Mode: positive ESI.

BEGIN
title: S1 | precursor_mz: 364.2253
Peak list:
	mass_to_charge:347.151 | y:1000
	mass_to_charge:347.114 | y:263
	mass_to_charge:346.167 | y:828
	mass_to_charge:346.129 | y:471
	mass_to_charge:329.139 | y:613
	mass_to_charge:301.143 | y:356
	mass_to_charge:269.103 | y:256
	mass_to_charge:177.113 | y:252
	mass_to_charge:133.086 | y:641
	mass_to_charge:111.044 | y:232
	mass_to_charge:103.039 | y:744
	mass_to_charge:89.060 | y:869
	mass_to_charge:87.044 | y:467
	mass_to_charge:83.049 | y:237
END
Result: By mass alone: 133.086 C6H13O3+, 111.044 C6H7O2+, 103.039 C4H7O3+, 89.060 C4H9O2+, 87.044 C4H7O2+, 83.049 C5H7O+. No confident formula. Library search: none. tR 4.8 min.

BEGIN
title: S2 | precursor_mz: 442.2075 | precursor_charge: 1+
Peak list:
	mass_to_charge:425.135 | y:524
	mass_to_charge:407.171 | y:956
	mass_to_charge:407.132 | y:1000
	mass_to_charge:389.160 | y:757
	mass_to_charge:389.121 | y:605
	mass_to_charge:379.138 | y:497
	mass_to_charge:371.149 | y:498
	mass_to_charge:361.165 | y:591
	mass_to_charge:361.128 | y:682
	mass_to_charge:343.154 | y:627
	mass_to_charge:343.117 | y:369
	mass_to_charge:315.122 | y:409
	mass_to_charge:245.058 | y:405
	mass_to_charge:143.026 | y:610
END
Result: Composition C21H32NO9+; not identified further. (p = 0.99). tR 4.8 min.
Peak assignments: 407.171 C21H27O8+; 389.160 C21H25O7+; 379.138 C19H23O8+; 371.149 C21H23O6+; 361.165 C20H25O6+; 361.128 C19H21O7+; 343.154 C20H23O5+; 343.117 C19H19O6+; 315.122 C18H19O5+

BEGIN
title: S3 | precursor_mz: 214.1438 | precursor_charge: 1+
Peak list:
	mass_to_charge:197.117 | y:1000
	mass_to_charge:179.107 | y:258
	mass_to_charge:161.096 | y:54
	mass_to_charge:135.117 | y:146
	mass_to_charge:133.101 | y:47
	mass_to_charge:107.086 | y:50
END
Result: [M+NH4]+ of C11H16O3, probably Loliolide, CC1(C)CC(O)CC2(C)OC(=O)C=C12. (p = 0.77). tR 4.9 min.
Peak assignments: 197.117 C11H17O3+; 179.107 C11H15O2+; 161.096 C11H13O+; 135.117 C10H15+; 133.101 C10H13+; 107.086 C8H11+
Possible structures for C11H16O3 [M+NH4]+ (probability): Loliolide, CC1(C)CC(O)CC2(C)OC(=O)C=C12, p=77%; 8-hydroxy-5,5-dimethyl-4-oxatricyclo[5.2.1.02,6]decan-3-one, CC1(C)OC(=O)C2C3CC(O)C(C3)C21, p=7%; none of these, p=16%

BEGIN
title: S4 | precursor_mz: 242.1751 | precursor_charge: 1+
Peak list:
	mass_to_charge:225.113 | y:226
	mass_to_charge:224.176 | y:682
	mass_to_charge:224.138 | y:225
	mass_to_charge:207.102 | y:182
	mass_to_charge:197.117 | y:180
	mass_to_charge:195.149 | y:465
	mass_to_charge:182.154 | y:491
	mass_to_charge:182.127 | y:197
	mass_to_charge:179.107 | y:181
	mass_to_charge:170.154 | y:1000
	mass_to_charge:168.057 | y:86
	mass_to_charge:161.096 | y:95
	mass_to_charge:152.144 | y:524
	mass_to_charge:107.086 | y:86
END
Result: Best ion formula, uncertain: C13H24NO3+. (p = 0.81). tR 4.9 min.
Peak assignments: 197.117 C11H17O3+; 182.154 C11H20NO+; 179.107 C11H15O2+; 170.154 C10H20NO+; 161.096 C11H13O+; 152.144 C10H18N+; 107.086 C8H11+

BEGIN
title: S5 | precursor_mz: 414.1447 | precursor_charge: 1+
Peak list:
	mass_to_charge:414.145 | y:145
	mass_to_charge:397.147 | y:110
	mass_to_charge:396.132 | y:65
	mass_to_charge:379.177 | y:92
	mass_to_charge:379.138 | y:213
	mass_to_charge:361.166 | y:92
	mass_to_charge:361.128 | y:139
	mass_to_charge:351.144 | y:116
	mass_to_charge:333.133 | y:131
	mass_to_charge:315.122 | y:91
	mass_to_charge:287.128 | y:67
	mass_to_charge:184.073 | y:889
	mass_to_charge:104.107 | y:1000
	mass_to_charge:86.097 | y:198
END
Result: By mass alone: 104.107 C5H14NO+, 86.097 C5H12N+. Ranked ion formulas (unconfirmed): C15H30NO8P2+ 0.10. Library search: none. tR 4.9 min.

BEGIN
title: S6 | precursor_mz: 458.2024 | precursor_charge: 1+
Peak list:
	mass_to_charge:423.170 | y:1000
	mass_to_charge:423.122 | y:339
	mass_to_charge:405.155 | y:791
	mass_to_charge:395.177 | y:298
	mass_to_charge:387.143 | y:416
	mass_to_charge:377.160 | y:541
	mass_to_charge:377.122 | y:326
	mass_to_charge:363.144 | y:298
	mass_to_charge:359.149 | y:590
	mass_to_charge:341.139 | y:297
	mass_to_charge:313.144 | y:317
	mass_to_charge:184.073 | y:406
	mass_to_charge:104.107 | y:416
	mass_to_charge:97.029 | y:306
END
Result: By mass alone: 104.107 C5H14NO+, 97.029 C5H5O2+. No confident formula. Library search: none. tR 4.8 min.

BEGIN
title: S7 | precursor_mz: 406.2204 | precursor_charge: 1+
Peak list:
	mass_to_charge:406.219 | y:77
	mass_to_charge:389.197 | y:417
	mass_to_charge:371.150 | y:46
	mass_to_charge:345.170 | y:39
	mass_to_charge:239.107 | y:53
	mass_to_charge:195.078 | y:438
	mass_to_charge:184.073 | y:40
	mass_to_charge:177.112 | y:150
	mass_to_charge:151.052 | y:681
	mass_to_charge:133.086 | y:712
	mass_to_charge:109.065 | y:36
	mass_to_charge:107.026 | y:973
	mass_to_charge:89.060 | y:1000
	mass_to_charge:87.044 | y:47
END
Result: [M+NH4]+ of C16H33ClO8; best candidate, uncertain: OCCOCCOCCOCCOCCOCCOCCOCCCl. Class: Organooxygen compounds. (p = 0.68). tR 4.9 min.
Peak assignments: 406.219 precursor; 195.078 C8H16ClO3+; 184.073 C6H15ClNO3+; 177.112 C8H17O4+; 151.052 C6H12ClO2+; 133.086 C6H13O3+; 107.026 C4H8ClO+; 89.060 C4H9O2+; 87.044 C4H7O2+
Possible structures for C16H33ClO8 [M+NH4]+ (probability): OCCOCCOCCOCCOCCOCCOCCOCCCl, p=68%; none of these, p=32%

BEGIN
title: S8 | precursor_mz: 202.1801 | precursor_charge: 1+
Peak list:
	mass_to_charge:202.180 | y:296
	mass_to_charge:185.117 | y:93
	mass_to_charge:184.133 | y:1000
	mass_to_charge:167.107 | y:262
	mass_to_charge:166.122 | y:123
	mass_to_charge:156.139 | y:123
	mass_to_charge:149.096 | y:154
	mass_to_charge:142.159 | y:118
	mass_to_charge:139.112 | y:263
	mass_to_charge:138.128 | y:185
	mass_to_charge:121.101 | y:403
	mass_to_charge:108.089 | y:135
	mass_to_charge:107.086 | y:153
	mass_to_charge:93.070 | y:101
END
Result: Likely formula C11H23NO2 ([M+H]+, ion C11H24NO2+). Much of the strong signal is not assigned to this ion. tR 4.9 min.

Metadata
Source given for the study: Ocean Environmental Samples
Instrument: Q Exactive
Method: Q Exactive
Project: 220420 EcoHABMBARI0421 EnvMetabOrbi
